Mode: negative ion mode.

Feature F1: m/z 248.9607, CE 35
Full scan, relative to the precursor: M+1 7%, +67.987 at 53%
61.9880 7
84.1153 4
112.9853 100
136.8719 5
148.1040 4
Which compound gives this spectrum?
Likely inorganic or metal-containing ion. Retention 12.0 min.

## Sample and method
Source: Vibrio cholerae
MS platform: Thermo Fusion Orbitrap
Study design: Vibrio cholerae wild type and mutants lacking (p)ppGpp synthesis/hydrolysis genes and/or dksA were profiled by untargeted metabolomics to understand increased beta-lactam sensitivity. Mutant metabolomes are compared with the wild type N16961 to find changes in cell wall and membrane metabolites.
Strain: N16961 background
Material: bacterial cells
Method: rp neg
This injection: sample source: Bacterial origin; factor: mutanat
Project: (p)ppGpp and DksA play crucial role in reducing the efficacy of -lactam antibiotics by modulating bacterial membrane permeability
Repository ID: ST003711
